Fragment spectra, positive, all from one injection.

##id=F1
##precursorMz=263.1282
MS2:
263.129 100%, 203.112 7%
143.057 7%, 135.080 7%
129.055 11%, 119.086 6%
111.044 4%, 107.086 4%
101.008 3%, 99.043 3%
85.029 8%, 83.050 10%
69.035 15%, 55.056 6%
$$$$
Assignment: The ion is C15H19O4+. Retention 2.1 min.

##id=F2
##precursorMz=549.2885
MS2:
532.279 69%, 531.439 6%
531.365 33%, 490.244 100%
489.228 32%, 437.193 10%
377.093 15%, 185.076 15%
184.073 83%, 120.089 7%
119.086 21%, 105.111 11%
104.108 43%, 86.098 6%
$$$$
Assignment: By mass alone: 119.086 C9H11+, 104.108 C5H14NO+. Possible markers: 104.108 (choline). Retention 2.0 min.

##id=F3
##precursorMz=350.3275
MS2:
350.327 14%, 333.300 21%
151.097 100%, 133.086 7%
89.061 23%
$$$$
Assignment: [M+NH4]+ of C19H40O4; a weak lead is 2-[2-(2-tridecoxyethoxy)ethoxy]ethanol, CCCCCCCCCCCCCOCCOCCOCCO or something close to it. Likely class: Organooxygen compounds. Retention 2.2 min.
Peak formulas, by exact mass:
- 151.097 C6H15O4+
- 333.300 C19H41O4+ (NH3 lost)
- 350.327 C19H44NO4+ (precursor)
Possible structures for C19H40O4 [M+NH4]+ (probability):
- 2-[2-(2-tridecoxyethoxy)ethoxy]ethanol, CCCCCCCCCCCCCOCCOCCOCCO, p=0.51
- not listed, p=0.49

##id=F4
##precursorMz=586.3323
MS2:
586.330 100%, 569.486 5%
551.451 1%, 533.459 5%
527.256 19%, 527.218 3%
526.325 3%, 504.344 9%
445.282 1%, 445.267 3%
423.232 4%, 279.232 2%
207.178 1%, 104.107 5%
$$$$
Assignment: Mass differences fit C3H9N to 527.256. By mass alone: 104.107 C5H14NO+. Possible markers: 104.107 (choline). Retention 2.1 min.

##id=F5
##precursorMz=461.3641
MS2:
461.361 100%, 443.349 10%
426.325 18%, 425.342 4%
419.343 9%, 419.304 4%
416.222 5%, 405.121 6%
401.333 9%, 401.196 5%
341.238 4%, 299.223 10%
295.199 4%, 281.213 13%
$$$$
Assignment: Best ion formula, uncertain: C29H49O4+. Retention 2.3 min.

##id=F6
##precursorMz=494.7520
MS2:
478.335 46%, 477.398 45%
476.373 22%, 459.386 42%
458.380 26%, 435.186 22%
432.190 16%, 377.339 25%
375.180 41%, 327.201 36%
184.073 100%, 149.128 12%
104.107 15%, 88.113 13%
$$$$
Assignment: By mass alone: 149.128 C6H17N2O2+, 104.107 C5H14NO+. Retention 1.7 min.

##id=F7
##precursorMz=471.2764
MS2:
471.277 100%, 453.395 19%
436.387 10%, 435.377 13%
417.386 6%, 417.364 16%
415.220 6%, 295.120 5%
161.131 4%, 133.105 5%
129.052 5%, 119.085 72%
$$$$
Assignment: Best ion formula, uncertain: C28H39O6+. Another ion of the same compound would help confirm this. Retention 1.3 min.
Peak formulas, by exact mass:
- 119.085 C9H11+
- 295.120 C15H19O6+
- 471.277 C28H39O6+ (precursor)

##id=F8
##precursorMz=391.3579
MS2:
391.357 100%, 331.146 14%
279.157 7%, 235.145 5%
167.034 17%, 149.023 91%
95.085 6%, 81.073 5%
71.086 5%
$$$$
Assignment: By mass alone: 95.085 C7H11+, 71.086 C5H11+. Retention 2.3 min.

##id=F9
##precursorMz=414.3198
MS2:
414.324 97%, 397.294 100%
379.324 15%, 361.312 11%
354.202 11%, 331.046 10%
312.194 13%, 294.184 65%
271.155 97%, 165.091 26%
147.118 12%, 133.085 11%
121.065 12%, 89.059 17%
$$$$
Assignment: By mass alone: 147.118 C11H15+, 121.065 C8H9O+, 89.059 C4H9O2+. Possible markers: 89.059 (polyethylene glycol unit). Retention 1.6 min.

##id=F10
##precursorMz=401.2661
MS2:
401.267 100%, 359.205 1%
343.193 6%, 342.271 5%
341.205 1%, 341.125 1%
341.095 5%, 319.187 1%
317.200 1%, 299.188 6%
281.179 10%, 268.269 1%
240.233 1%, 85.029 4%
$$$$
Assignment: By mass alone: 85.029 C4H5O2+. Retention 1.8 min.

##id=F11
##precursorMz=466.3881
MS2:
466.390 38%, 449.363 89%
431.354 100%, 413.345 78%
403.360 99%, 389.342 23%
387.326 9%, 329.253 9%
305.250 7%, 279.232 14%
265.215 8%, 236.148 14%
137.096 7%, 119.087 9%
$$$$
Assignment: Best ion formula, uncertain: C28H52NO4+. This spectrum alone may not be enough to confirm it. Retention 1.9 min.
Peak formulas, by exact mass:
- 137.096 C9H13O+
- 265.215 C17H29O2+
- 279.232 C18H31O2+
- 305.250 C20H33O2+
- 387.326 C26H43O2+ (C2H9NO2 lost)
- 389.342 C26H45O2+ (C2H7NO2 lost)
- 431.354 C28H47O3+ (H2O + NH3 lost)
- 449.363 C28H49O4+ (NH3 lost)
- 466.390 C28H52NO4+ (precursor)

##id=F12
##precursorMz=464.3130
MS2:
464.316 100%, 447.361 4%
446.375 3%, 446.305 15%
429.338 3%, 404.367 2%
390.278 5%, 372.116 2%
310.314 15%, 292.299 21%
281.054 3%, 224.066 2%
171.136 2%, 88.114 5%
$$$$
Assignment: Probably LPE O-18:2, C23H46NO6P, as [M+H]+. This scan alone may not settle the call. Retention 2.2 min.
Peak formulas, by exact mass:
- 292.299 C20H38N+
- 390.278 C20H41NO4P+ (C3H6O2 lost)
- 446.305 C23H45NO5P+ (H2O lost)
- 464.316 C23H47NO6P+ (precursor)

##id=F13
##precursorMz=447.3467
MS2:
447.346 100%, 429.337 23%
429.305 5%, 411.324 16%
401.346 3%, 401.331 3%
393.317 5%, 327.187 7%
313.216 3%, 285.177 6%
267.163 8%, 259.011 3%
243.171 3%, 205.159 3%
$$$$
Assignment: Best ion formula, uncertain: C28H47O4+. Retention 1.6 min.
Peak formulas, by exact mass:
- 205.159 C14H21O+
- 393.317 C28H41O+ (3 H2O lost)
- 411.324 C28H43O2+ (2 H2O lost)
- 429.337 C28H45O3+ (H2O lost)
- 447.346 C28H47O4+ (precursor)

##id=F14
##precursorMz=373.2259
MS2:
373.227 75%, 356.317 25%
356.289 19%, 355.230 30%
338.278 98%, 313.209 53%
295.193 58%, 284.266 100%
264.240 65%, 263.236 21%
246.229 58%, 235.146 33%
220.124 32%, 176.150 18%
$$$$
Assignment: Not annotated. Retention 2.3 min.

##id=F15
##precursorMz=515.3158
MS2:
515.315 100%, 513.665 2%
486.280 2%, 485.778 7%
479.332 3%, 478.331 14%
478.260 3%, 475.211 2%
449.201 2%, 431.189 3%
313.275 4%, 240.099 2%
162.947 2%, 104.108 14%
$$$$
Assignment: By mass alone: 104.108 C5H14NO+. Possible markers: 104.108 (choline). Retention 1.6 min.

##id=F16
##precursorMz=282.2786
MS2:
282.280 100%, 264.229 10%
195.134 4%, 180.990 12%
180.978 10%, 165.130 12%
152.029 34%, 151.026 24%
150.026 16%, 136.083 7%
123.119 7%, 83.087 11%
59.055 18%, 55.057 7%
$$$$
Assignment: By mass alone: 83.087 C6H11+. Retention 2.0 min.

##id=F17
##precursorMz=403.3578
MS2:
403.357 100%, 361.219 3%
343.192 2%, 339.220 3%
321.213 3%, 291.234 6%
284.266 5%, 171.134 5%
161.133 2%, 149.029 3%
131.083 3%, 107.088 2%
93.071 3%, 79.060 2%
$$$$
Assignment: Best ion formula, uncertain: C27H47O2+. Retention 2.3 min.

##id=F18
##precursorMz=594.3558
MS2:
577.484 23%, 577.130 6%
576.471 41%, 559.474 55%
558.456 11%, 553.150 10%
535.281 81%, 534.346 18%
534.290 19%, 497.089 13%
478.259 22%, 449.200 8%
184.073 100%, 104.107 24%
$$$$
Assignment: Best ion formula, uncertain: C30H54NNaO7P+. Likely class: Glycerophospholipids. Retention 2.0 min.
Peak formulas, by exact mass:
- 104.107 C5H14NO+
- 535.281 C27H45NaO7P+ (C3H9N lost)

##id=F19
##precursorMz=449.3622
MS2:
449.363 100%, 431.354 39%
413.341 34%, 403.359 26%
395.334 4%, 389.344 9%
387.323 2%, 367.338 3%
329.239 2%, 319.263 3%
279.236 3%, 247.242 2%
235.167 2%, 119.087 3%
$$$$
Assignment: Candidate ion formulas, none certain: C28H49O4+, score 0.92. The first would be C28H48O4 as [M+H]+. If C28H49O4+: main product ions: 431.354 C28H47O3+, 413.341 C28H45O2+, 403.359 C27H47O2+, 367.338 C27H43+, 319.263 C21H35O2+, 247.242 C18H31+. Mass differences fit 2 H2O to 413.341. Retention 1.9 min.

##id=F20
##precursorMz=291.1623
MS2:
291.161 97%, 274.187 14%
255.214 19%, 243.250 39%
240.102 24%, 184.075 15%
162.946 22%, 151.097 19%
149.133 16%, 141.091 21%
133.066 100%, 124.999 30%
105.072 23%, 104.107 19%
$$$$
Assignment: By mass alone: 149.133 C11H17+, 104.107 C5H14NO+. Possible markers: 104.107 (choline). Retention 1.3 min.

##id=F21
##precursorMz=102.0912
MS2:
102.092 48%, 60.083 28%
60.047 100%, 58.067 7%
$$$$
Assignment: Best ion formula, uncertain: C5H12NO+. Retention 1.6 min.

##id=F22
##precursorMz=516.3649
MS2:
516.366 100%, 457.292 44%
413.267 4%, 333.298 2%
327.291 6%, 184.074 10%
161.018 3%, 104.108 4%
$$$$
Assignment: Mass differences fit C3H9N to 457.292. By mass alone: 104.108 C5H14NO+. Retention 2.1 min.

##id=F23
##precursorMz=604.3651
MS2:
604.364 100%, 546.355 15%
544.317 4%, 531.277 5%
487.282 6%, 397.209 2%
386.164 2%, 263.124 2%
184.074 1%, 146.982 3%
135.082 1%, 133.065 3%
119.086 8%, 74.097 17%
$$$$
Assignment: By mass alone: 119.086 C9H11+, 74.097 C4H12N+. Retention 2.2 min.

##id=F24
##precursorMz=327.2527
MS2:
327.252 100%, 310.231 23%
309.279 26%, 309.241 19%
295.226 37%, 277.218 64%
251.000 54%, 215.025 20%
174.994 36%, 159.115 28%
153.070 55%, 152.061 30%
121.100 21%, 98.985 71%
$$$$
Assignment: Mass differences fit H2O to 309.241, CH4O to 295.226. Retention 1.3 min.

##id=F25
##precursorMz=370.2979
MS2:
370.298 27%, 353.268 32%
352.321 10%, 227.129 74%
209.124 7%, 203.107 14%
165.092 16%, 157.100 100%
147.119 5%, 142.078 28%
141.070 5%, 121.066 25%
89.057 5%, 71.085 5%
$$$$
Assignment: Best ion formula, uncertain: C21H40NO4+. Retention 1.6 min.
Peak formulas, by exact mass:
- 71.085 C5H11+
- 121.066 C8H9O+
- 141.070 C11H9+
- 142.078 C11H10+•
- 165.092 C10H13O2+
- 203.107 C13H15O2+
- 227.129 C12H19O4+
- 353.268 C21H37O4+ (NH3 lost)
- 370.298 C21H40NO4+ (precursor)
Possible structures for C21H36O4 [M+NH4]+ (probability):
- 2-[2-[2-(4-nonylphenoxy)ethoxy]ethoxy]ethanol, CCCCCCCCCc1ccc(OCCOCCOCCO)cc1, p=0.21
- CCCCCCC(C)(C)c1ccc(OCCOCCOCCO)cc1, p=0.04
- not listed, p=0.75

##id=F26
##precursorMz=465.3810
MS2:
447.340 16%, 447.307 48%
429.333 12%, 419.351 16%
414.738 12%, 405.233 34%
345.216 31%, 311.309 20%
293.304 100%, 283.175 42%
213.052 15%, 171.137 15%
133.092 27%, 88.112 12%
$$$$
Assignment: The ion is C25H53O7+. Another ion of the same compound would help confirm this. Retention 2.2 min.

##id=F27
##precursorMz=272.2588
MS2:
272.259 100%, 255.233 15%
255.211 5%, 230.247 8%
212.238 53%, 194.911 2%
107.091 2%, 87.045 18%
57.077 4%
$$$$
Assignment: Best ion formula, uncertain: C16H34NO2+. This spectrum alone may not be enough to confirm it. Retention 1.3 min.
Peak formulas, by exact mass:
- 212.238 C14H30N+ (C2H4O2 lost)
- 230.247 C14H32NO+ (C2H2O lost)
- 255.233 C16H31O2+ (NH3 lost)
- 272.259 C16H34NO2+ (precursor)

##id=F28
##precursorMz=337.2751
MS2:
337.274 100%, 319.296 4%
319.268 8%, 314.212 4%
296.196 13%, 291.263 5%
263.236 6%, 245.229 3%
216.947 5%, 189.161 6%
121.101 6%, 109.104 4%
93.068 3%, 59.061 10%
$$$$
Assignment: The ion is C21H37O3+. Retention 2.3 min.

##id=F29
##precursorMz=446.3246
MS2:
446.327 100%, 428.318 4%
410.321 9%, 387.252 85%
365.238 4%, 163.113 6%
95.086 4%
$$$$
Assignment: Probably CAR 18:2, C25H45NO4, as [M+Na]+. Retention 1.3 min.
Peak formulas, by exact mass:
- 95.086 C7H11+
- 163.113 C11H15O+
- 387.252 C22H36NaO4+ (C3H9N lost)
- 446.327 C25H45NNaO4+ (precursor)

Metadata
Study design: Pregnant sheep were exposed to three doses of bisphenol A (BPA) during gestation, and plasma lipid profiles were compared with untreated controls. The aim is to test whether gestational BPA exposure alters circulating free fatty acids and causes dyslipidemia.
Run details: run type: pooled QC
Title: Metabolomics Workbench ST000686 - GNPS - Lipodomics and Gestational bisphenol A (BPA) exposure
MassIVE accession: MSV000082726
